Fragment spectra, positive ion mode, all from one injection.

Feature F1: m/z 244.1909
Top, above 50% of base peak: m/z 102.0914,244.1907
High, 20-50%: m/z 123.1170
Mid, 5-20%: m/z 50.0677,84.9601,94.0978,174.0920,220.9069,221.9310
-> Ion formula C13H26NO3+; adduct and structure open. A better scan would help confirm this. RT 0.7 min.
Annotated peaks: 102.0914 = C5H12NO+ (C8H14O2 lost); 123.1170 = C9H15+ (C4H11NO3 lost); 244.1907 = C13H26NO3+ precursor
Possible structures for C13H25NO3 [M+H]+ (probability): CC(=O)OCCN1C(C)(C)CC(O)CC1(C)C (in silico) 0.09; CC1(C)CC(O)CC(C)(C)N1CCCC(=O)O 0.03; other 0.88

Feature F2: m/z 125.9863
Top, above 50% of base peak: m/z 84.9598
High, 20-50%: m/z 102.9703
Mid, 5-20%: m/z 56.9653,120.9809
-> Probably not a sample metabolite as such: calcium adduct ion, CaC3H4NO2+. RT 0.7 min.

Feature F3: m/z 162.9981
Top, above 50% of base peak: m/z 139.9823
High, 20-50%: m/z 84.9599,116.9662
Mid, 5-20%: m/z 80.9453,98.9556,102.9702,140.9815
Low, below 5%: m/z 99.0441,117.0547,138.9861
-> Likely inorganic or metal-containing ion. A better scan would help confirm this. RT 0.7 min.

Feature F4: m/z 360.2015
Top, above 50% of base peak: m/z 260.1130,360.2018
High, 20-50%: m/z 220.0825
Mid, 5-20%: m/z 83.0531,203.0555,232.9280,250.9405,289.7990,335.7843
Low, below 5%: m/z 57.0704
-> C17H30NO7+; most likely C17H29NO7 as [M+H]+. No structure assigned. A better scan would help confirm this. RT 0.7 min.
Annotated peaks: 57.0704 = C4H9+; 203.0555 = C8H11O6+ (C9H19NO lost); 220.0825 = C8H14NO6+ (C9H16O lost); 260.1130 = C11H18NO6+ (C6H12O lost); 360.2018 = C17H30NO7+ precursor
Possible structures for C17H29NO7 [M+H]+ (probability): CC1(C)CC(OC(=O)CC(CC(=O)O)C(=O)O)CC(C)(C)N1CCO (in silico) 0.11; other 0.89

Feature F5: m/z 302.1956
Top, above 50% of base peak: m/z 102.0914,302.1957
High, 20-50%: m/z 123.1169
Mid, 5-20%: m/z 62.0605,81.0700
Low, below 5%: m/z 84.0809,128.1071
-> [M+H]+ of C15H27NO5; best candidate, uncertain: CC1(C)CC(OC(=O)CCC(=O)O)CC(C)(C)N1CCO. RT 0.7 min.
Annotated peaks: 62.0605 = C2H8NO+; 81.0700 = C6H9+; 102.0914 = C5H12NO+; 123.1169 = C9H15+ (C6H13NO5 lost); 302.1957 = C15H28NO5+ precursor
Possible structures for C15H27NO5 [M+H]+ (probability): CC1(C)CC(OC(=O)CCC(=O)O)CC(C)(C)N1CCO 0.66; CC1(C)CC(O)CC(C)(C)N1CCOC(=O)CCC(=O)O 0.05; CCON1C(C)(C)CC(OC(=O)CCC(=O)O)CC1(C)C 0.04; CC(O)N1C(C)(C)CC(OC(=O)CCC(=O)O)CC1(C)C 0.03; other 0.22

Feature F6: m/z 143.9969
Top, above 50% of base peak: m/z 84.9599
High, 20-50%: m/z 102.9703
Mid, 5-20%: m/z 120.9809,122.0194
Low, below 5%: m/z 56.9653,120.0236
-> Likely inorganic or metal-containing ion. RT 0.8 min.

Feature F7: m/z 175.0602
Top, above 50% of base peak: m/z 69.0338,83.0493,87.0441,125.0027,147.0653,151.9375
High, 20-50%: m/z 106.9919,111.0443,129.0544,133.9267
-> Ion formula C7H11O5+; adduct and structure open. RT 0.8 min.
Annotated peaks: 69.0338 = C4H5O+ (C3H6O4 lost); 83.0493 = C5H7O+ (C2H4O4 lost); 87.0441 = C4H7O2+ (C3H4O3 lost); 111.0443 = C6H7O2+ (CH2O2 + H2O lost); 129.0544 = C6H9O3+ (CH2O2 lost); 147.0653 = C6H11O4+ (CO lost)
Possible structures (probability): O=COC1COC2C(O)COC12 as [M+H]+ 0.29; O=COC(CO)C1OCC(O)C1O as [M+H-H2O]+ 0.06; [2-(3,4-dihydroxyoxolan-2-yl)-2-hydroxyethyl] formate, O=COCC(O)C1OCC(O)C1O as [M+H-H2O]+ 0.03; other 0.62

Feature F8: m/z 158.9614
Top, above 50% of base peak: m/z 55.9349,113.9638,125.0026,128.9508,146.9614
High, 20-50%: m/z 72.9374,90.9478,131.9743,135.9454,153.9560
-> Likely inorganic or metal-containing ion. RT 0.8 min.

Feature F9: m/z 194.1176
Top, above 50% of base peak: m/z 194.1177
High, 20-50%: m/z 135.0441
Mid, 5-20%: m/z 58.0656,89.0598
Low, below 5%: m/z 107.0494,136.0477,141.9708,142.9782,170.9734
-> C11H16NO2+; most likely C11H16NO2 as [M]+. No structure assigned. RT 0.8 min.
Annotated peaks: 58.0656 = C3H8N+ (C8H8O2 lost); 107.0494 = C7H7O+ (C4H9NO lost); 135.0441 = C8H7O2+ (C3H9N lost); 194.1177 = C11H16NO2+ precursor
Possible structures for C11H16NO2 [M]+ (probability): (4-carboxyphenyl)methyl-trimethylazanium, C[N+](C)(C)Cc1ccc(C(=O)O)cc1 0.57; (3-carboxyphenyl)methyl-trimethylazanium, C[N+](C)(C)Cc1cccc(C(=O)O)c1 0.06; other 0.37

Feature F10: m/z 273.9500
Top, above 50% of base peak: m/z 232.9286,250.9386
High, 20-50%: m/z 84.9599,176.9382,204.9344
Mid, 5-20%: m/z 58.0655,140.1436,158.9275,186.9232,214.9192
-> Likely inorganic or metal-containing ion. RT 0.8 min.

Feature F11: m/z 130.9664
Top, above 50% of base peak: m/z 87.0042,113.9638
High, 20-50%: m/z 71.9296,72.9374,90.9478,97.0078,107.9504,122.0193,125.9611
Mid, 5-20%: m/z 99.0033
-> Probably not a sample metabolite as such: iron adduct ion, FeC2H5NO2+. RT 0.8 min.

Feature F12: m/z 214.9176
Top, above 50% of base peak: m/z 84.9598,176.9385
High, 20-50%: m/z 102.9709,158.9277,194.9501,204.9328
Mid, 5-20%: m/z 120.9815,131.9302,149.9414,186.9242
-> Likely inorganic or metal-containing ion. RT 0.8 min.

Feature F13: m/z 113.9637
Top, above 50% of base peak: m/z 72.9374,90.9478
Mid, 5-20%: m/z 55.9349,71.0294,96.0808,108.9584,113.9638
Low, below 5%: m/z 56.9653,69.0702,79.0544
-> Probably not a sample metabolite as such: iron adduct ion, FeC2H4NO+. RT 0.8 min.

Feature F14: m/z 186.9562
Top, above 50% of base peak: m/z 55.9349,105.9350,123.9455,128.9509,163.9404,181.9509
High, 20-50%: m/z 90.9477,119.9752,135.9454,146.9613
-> Likely inorganic or metal-containing ion. RT 0.8 min.

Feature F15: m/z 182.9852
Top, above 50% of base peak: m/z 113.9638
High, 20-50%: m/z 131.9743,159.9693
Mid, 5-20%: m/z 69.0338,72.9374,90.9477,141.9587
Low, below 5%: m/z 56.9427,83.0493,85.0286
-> Likely inorganic or metal-containing ion. RT 0.8 min.

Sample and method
Source given for the study: environmental samples
Instrument: Q Exactive
Preparation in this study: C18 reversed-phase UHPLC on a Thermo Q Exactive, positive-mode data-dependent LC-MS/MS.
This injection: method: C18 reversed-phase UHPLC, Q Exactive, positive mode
Dataset: EMP 500 Metabolomics
